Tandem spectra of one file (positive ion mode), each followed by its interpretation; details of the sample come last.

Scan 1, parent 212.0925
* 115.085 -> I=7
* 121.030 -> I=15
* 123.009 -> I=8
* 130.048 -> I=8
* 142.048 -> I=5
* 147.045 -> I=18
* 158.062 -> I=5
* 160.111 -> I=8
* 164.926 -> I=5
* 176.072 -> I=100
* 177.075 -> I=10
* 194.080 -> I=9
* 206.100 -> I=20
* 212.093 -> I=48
Tentative formulas, best first: C7H18NO4S+ (score 0.65, explains 49%). Assuming C7H18NO4S+: fragments: 176.072 C7H14NO2S+, 158.062 C7H12NOS+, 147.045 C6H11O2S+, 130.048 C5H8NO3+, 123.009 C3H7O3S+, 121.030 C4H9O2S+. Losses from the precursor: 2 H2O to 176.072, C3H9NO2 to 121.030. RT 6.5 min. Collision energy 14.5.

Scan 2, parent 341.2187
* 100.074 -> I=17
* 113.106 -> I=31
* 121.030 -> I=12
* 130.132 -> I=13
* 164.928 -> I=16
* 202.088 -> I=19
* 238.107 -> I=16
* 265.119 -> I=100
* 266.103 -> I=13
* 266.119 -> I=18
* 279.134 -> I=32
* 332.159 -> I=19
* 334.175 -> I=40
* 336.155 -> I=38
Fragments with one fitting formula: 130.132 C6H16N3+, 113.106 C6H13N2+. RT 6.4 min. Collision energy 25.

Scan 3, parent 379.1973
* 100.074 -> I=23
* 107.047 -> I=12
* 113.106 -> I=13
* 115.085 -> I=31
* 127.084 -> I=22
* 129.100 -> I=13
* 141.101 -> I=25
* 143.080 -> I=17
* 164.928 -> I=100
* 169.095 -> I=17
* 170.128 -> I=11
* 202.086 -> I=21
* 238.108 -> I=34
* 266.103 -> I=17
Fragments with one fitting formula: 143.080 C6H11N2O2+, 113.106 C6H13N2+. RT 6.8 min. Collision energy 28.

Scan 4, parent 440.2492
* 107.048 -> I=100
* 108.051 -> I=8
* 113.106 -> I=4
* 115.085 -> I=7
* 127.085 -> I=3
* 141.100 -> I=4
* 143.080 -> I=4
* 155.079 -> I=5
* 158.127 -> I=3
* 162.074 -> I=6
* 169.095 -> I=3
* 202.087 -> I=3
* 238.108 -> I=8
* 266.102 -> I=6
Tentative formulas, best first: C25H34N3O4+ (score 0.10, explains 84%). Fragments with one fitting formula: 115.085 C5H11N2O+. RT 6.7 min. Collision energy 33.

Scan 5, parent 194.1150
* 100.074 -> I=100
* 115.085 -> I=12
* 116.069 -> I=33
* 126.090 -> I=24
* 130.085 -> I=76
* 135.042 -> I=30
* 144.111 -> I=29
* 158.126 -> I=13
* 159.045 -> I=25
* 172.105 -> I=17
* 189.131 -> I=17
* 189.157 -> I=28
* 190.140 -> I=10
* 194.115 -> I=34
Tentative formulas, best first: C11H16NO2+ (score 0.24, explains 34%). Losses from the precursor: C3H9N to 135.042, C6H6 to 116.069. Fragments with one fitting formula: 116.069 C5H10NO2+. RT 7.1 min. Collision energy 13.

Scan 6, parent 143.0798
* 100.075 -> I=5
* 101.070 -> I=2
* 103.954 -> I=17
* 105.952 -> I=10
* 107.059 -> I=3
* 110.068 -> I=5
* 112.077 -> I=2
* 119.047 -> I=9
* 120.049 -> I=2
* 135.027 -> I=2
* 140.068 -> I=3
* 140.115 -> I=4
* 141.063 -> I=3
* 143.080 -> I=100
Best ion formula, uncertain: C6H11N2O2+. May be an in-source fragment. RT 6.8 min. Collision energy 9.

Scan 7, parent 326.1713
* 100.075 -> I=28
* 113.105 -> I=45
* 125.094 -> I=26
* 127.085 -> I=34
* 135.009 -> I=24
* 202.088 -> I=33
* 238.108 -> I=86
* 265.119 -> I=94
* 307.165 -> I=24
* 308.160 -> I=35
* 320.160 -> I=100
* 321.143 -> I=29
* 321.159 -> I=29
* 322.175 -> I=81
Losses from the precursor: H2O to 308.160. Fragments with one fitting formula: 113.105 C6H13N2+. RT 6.6 min. Collision energy 24.

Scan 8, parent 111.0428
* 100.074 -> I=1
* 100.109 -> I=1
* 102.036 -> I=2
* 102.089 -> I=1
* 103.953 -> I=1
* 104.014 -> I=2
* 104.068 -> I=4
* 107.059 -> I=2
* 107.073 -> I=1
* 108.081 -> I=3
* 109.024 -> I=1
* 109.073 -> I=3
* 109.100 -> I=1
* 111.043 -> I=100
Not annotated. RT 6.5 min. Collision energy 6.

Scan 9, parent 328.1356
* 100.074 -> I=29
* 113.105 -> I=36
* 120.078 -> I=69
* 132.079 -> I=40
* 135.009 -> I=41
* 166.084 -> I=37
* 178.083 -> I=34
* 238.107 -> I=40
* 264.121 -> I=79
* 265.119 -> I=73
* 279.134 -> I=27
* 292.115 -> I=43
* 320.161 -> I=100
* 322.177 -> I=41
Best ion formula, uncertain: C15H22NO7+. This ion alone may not settle the call. RT 7.1 min. Collision energy 24.

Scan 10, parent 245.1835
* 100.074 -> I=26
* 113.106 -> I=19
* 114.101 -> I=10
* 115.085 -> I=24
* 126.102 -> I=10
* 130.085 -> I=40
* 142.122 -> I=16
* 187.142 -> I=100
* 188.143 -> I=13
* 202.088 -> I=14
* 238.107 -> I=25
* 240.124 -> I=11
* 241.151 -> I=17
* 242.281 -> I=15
Tentative formulas, best first: C12H25N2O3+ (score 0.41, explains 46%). Fragments with one fitting formula: 142.122 C8H16NO+, 115.085 C5H11N2O+, 113.106 C6H13N2+. RT 6.6 min. Collision energy 17.

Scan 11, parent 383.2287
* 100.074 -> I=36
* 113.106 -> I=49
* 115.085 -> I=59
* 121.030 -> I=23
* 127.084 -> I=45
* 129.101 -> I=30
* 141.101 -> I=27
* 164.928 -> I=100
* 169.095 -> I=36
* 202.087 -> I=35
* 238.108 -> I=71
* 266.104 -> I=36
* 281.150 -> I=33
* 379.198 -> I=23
Fragments with one fitting formula: 115.085 C5H11N2O+, 113.106 C6H13N2+. RT 6.7 min. Collision energy 28.

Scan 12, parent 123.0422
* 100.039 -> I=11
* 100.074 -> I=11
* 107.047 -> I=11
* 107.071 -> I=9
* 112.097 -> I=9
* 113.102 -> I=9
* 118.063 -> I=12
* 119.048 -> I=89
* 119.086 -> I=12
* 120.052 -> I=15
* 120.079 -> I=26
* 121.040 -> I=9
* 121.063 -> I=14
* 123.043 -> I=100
Unassigned. RT 6.8 min. Collision energy 7.

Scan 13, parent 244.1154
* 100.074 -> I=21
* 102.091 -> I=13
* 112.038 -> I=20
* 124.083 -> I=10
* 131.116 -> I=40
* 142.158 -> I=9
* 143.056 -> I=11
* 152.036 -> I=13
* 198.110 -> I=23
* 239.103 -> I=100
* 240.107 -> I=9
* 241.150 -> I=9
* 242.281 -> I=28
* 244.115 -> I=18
Composition C11H18NO5+; not identified further. May be an in-source fragment. Much of the strong signal is not assigned to this ion. RT 7.2 min. Collision energy 17.

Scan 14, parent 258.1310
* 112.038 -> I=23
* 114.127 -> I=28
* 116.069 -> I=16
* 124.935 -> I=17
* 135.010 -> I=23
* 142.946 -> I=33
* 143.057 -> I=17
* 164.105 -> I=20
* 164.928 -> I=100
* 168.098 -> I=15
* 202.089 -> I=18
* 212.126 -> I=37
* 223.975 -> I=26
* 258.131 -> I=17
Best ion formula, uncertain: C12H20NO5+. This ion alone may not settle the call. Much of the strong signal is not assigned to this ion. RT 6.9 min. Collision energy 18.

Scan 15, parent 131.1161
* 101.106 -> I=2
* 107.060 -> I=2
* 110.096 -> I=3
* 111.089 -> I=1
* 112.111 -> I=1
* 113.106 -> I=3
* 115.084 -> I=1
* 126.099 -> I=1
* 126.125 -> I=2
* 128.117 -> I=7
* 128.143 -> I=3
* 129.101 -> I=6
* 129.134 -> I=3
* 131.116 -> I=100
Best ion formula, uncertain: C6H15N2O+. May be an in-source fragment. RT 6.4 min. Collision energy 8.

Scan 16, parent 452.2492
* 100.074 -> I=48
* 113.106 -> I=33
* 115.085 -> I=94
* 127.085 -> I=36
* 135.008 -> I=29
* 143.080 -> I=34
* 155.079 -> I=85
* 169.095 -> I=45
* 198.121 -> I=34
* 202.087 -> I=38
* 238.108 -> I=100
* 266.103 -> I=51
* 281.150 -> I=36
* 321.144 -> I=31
Fragments with one fitting formula: 143.080 C6H11N2O2+, 115.085 C5H11N2O+, 113.106 C6H13N2+. RT 6.6 min. Collision energy 34.

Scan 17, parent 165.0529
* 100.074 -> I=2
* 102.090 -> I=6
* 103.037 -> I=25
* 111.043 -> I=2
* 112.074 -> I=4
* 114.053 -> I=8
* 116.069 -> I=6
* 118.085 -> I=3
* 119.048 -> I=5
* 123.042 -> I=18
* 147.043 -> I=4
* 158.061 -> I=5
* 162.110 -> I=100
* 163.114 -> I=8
Best ion formula, uncertain: C9H9O3+. This ion alone may not settle the call. Much of the strong signal is not assigned to this ion. RT 6.8 min. Collision energy 11.

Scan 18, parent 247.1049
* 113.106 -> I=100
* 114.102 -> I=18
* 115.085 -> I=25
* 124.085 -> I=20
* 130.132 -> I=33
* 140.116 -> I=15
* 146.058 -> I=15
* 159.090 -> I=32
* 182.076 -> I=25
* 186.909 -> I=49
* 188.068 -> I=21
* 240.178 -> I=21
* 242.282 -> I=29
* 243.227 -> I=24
Composition C13H15N2O3+; not identified further. A better scan would help confirm this. Much of the strong signal is not assigned to this ion. RT 6.4 min. Collision energy 17.3.

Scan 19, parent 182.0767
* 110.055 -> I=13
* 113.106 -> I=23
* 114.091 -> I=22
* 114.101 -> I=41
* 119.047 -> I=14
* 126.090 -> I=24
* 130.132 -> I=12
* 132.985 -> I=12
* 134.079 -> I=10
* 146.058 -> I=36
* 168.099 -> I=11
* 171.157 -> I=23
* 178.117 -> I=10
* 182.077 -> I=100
Fragments with one fitting formula: 114.091 C6H12NO+. RT 6.4 min. Collision energy 12.1.

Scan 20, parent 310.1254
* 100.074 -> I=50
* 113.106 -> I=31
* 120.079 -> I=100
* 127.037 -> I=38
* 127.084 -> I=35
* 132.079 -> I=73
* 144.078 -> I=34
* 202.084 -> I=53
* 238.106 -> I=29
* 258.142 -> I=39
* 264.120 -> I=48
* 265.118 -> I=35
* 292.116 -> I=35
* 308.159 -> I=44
Best ion formula, uncertain: C15H20NO6+. RT 7.1 min. Collision energy 22.

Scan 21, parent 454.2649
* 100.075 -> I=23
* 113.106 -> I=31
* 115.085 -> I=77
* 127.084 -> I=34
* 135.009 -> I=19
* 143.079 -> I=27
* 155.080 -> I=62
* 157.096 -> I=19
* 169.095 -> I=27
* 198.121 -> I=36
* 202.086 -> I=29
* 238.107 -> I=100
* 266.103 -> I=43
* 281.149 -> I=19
Fragments with one fitting formula: 115.085 C5H11N2O+, 113.106 C6H13N2+. RT 6.7 min. Collision energy 34.

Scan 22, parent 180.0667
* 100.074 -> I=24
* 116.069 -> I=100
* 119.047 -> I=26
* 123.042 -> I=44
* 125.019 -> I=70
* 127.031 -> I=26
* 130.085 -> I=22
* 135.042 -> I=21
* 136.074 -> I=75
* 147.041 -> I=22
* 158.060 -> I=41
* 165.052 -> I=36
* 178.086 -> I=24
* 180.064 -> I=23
Fragments with one fitting formula: 116.069 C5H10NO2+. RT 6.9 min. Collision energy 12.

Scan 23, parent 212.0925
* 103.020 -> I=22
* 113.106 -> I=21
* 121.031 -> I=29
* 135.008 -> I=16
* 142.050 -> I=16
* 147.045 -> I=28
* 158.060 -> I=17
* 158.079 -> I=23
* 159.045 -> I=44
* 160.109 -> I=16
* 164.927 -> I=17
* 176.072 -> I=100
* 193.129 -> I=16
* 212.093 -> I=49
Tentative formulas, best first: C7H18NO4S+ (score 0.37, explains 34%). Losses from the precursor: 2 H2O to 176.072, 3 H2O to 158.060. Fragments with one fitting formula: 142.050 C6H8NO3+. RT 7.1 min. Collision energy 14.5.

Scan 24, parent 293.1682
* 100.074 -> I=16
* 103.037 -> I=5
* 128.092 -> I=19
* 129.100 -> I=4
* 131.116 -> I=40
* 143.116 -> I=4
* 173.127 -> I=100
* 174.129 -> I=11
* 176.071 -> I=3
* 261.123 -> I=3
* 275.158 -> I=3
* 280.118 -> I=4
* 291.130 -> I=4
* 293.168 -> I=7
Tentative formulas, best first: C12H25N2O6+ (score 0.71, explains 52%). If right, neutral C12H24N2O6, [M+H]+. Assuming C12H25N2O6+: main product ions: 173.127 C8H17N2O2+, 143.116 C7H15N2O+, 131.116 C6H15N2O+, 100.074 C5H10NO+. Losses from the precursor: C6H10O5 to 131.116. RT 6.5 min. Collision energy 21.

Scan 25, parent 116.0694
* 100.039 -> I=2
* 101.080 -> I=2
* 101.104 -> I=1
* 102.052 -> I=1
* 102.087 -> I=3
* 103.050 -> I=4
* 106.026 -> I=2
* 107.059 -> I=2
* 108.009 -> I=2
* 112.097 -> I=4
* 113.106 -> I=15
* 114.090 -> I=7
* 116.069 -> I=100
Best ion formula, uncertain: C5H10NO2+. May be an in-source fragment. RT 6.9 min. Collision energy 7.

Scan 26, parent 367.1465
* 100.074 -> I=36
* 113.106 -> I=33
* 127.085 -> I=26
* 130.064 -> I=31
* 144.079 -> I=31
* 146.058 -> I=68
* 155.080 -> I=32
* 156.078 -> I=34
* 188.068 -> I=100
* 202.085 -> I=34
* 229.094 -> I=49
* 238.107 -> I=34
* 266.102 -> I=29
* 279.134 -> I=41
Best ion formula, uncertain: C17H23N2O7+. This spectrum alone may not be enough to confirm it. RT 7.1 min. Collision energy 27.
Peaks: 100.074 C5H10NO+; 113.106 C6H13N2+; 127.085 C6H11N2O+; 130.064 C9H8N+; 144.079 C10H10N+; 146.058 C9H8NO+; 155.080 C7H11N2O2+; 188.068 C11H10NO2+ loss of C6H13NO5; 202.085 C12H12NO2+ loss of C5H11NO5; 229.094 C13H13N2O2+ loss of C4H10O5; 238.107 C15H14N2O+•; 266.102 C16H14N2O2+•

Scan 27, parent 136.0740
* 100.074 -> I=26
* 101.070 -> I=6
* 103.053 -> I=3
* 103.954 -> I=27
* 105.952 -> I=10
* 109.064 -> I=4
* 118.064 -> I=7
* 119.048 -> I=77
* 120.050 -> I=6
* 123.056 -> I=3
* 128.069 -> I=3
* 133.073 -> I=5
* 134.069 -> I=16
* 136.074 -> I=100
Composition C8H10NO+; not identified further. May be an in-source fragment. RT 6.8 min. Collision energy 8.

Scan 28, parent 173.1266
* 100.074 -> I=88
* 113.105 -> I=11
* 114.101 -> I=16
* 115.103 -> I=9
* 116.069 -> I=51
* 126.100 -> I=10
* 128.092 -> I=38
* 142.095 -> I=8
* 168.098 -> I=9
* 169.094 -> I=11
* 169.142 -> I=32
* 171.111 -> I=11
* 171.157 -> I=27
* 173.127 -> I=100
Losses from the precursor: C2H4O2 to 113.105. Fragments with one fitting formula: 116.069 C5H10NO2+, 114.101 C5H12N3+. RT 6.6 min. Collision energy 11.

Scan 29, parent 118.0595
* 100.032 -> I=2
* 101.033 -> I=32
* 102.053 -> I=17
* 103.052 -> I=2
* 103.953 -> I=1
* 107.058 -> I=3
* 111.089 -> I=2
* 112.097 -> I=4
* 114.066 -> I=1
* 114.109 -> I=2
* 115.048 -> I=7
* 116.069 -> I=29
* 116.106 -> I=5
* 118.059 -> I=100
Losses from the precursor: NH3 to 101.033. Fragments with one fitting formula: 101.033 C3H5N2O2+. RT 7.2 min. Collision energy 7.

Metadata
Sample origin: Homo sapiens
Instrument: Agilent 6550 QTOF
Run details: method: HILIC positive mode; material: follicular fluid; sample source: Follicular fluid; fertility status: Control
Title: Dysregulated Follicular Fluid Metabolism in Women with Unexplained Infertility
